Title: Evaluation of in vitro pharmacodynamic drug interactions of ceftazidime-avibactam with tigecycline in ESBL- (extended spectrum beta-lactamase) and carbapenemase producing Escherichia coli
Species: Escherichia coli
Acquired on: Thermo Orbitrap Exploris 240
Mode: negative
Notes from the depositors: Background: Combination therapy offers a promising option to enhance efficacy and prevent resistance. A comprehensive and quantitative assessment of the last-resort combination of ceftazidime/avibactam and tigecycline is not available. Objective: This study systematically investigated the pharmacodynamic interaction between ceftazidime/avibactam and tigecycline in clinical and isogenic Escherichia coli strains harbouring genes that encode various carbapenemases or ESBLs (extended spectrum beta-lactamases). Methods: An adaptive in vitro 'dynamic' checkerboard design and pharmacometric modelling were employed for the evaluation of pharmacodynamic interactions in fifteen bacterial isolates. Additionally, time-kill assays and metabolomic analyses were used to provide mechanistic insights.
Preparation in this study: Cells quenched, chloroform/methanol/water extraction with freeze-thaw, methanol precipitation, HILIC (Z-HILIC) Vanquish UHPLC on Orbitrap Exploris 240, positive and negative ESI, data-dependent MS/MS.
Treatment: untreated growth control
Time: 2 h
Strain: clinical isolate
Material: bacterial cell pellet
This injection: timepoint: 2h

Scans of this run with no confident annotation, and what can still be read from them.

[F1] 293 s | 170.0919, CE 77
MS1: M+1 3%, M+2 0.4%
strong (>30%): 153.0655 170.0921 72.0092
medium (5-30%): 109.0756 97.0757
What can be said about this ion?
Mass differences fit NH3 to 153.0655. Formula: undetermined. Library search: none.

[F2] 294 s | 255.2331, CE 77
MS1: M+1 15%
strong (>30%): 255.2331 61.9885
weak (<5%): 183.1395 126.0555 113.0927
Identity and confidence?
Ion formula probably C16H31O2-.

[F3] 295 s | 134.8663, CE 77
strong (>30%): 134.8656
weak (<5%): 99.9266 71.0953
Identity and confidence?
Reads as inorganic or metal-containing ion. This scan alone may not settle the call. Confidence 0.78.

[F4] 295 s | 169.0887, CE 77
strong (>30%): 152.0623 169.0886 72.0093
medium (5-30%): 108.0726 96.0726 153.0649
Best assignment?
Mass differences fit NH3 to 152.0623. Formula: undetermined. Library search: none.

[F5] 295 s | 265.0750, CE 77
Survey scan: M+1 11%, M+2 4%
strong (>30%): 59.0140 [C2H3O2-]
medium (5-30%): 96.9604 [HO4S- (loss of C10H16O2)] 225.1356 215.0865 229.2820 218.8913
Identity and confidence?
Ion formula probably C10H17O6S-. Confidence 0.68.

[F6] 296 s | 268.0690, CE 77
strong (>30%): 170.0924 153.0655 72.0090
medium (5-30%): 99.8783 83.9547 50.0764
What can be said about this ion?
Mass differences fit H3PO4 to 170.0924. Formula: undetermined. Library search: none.

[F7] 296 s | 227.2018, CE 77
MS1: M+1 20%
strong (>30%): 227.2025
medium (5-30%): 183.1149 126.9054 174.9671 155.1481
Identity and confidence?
Ion C14H27O2-, likely [M-H]- of C14H28O2; structure open.

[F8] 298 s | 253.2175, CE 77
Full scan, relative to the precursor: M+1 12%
strong (>30%): 253.2175 [C16H29O2- precursor]
medium (5-30%): 209.1558 [C13H21O2- (loss of C3H8)]
weak (<5%): 60.9481 94.0233 100.9647
Best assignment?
Tentatively the lipid FA 16:1 (C16H30O2, [M-H]-). Confidence 0.52.

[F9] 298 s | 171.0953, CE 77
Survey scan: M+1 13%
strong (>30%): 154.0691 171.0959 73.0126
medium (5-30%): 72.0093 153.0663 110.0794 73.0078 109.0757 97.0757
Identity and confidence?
Mass differences fit NH3 to 154.0691. Formula: undetermined. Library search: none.

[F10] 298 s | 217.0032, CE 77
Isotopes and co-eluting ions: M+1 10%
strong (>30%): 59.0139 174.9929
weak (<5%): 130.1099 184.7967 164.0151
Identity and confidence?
Mass differences fit C2H2O to 174.9929. Candidate ion formulas, none certain: C4H11O6P2-, score 0.24. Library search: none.

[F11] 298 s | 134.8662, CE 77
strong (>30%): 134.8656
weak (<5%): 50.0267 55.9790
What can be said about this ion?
Reads as inorganic or metal-containing ion. This scan alone may not settle the call. Confidence 0.78.

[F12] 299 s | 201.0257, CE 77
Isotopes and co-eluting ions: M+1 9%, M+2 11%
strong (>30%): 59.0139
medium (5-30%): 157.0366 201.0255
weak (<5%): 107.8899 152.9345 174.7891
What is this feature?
Candidate ion formulas, none certain: C5H13O4S2-, score 0.13. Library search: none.

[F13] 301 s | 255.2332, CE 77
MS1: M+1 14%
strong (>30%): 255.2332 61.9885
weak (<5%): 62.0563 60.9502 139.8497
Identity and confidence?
Ion formula C16H31O2-; adduct and structure open.

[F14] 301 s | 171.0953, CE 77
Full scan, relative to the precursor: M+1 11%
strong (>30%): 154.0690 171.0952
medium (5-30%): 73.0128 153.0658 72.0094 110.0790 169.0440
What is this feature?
Mass differences fit NH3 to 154.0690. Formula: undetermined. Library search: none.

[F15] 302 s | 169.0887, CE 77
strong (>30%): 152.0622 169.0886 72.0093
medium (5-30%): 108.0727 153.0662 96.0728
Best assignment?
Mass differences fit NH3 to 152.0622. Formula: undetermined. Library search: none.

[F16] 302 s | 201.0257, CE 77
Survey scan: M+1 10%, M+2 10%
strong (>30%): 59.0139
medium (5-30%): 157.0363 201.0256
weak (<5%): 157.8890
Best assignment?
Candidate ion formulas, none certain: C5H13O4S2-, score 0.13. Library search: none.

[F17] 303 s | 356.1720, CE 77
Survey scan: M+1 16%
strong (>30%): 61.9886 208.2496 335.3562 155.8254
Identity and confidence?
Ion formula probably C17H26NO7-. This scan alone may not settle the call. Much of the strong signal is not assigned to this ion.

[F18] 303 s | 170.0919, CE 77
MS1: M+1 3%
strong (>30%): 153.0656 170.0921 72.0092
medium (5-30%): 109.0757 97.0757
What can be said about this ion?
Mass differences fit NH3 to 153.0656. Formula: undetermined. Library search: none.

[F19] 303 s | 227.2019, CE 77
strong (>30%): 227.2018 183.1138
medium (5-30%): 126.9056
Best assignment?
Ion formula probably C14H27O2-. The spectrum may be mixed.

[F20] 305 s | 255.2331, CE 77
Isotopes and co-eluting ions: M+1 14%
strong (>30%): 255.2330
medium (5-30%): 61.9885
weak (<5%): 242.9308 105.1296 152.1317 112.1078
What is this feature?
Ion formula probably C16H31O2-.

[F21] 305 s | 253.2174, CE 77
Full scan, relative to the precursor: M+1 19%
strong (>30%): 253.2173 [C16H29O2- precursor]
medium (5-30%): 209.1553 [C13H21O2- (loss of C3H8)]
weak (<5%): 66.8945 83.9086
Best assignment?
Tentatively the lipid FA 16:1 (C16H30O2, [M-H]-). Confidence 0.52.

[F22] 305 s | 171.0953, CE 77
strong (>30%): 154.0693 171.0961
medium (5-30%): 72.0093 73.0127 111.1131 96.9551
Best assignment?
Mass differences fit NH3 to 154.0693. Formula: undetermined. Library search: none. The spectrum may be mixed.

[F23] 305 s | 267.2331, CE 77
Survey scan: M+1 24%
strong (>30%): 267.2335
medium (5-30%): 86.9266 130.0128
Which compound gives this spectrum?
Ion formula probably C17H31O2-. This scan alone may not settle the call.

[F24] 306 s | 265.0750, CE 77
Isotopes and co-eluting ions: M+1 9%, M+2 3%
strong (>30%): 59.0140 [C2H3O2-]
medium (5-30%): 96.9606 [HO4S- (loss of C10H16O2)] 232.9111 164.1281 187.0674 229.9323
What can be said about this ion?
Ion formula probably C10H17O6S-. Confidence 0.68.

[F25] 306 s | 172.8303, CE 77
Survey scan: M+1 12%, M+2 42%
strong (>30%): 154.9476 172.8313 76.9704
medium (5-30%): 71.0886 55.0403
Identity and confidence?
Reads as inorganic or metal-containing ion. Confidence 0.80.
